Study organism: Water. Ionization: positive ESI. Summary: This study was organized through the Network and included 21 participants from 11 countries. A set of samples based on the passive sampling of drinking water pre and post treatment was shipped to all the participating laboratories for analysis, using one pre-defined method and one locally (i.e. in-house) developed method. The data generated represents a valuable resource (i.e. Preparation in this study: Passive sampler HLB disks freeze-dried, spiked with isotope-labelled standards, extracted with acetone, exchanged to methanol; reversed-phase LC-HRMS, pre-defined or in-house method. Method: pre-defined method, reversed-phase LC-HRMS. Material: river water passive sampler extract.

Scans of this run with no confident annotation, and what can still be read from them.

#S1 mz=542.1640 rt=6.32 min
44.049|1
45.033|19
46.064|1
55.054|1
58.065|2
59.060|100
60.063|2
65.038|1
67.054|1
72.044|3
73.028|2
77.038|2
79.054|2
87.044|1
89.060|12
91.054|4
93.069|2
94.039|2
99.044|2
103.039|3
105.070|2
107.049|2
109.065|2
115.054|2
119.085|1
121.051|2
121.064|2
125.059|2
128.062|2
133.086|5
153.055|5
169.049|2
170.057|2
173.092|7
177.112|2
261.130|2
By mass alone: 173.092 C7H13N2O3+, 89.060 C4H9O2+, 59.060 C2H7N2+.

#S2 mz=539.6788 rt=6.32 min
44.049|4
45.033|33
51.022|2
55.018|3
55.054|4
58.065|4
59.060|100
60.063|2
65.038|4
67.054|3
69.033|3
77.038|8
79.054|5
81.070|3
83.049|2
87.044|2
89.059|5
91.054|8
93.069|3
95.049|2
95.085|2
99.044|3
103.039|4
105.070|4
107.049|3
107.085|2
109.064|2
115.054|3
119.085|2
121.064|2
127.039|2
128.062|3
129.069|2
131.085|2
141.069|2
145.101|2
By mass alone: 91.054 C7H7+, 89.059 C4H9O2+, 77.038 C6H5+, 59.060 C2H7N2+.

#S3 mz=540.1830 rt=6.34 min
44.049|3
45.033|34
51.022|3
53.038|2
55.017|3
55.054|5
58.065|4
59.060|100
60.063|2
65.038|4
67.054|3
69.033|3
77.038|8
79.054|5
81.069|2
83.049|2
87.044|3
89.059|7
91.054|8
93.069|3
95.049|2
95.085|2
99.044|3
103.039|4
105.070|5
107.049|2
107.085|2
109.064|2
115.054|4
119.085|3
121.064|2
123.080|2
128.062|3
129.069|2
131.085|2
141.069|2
By mass alone: 91.054 C7H7+, 89.059 C4H9O2+, 59.060 C2H7N2+.
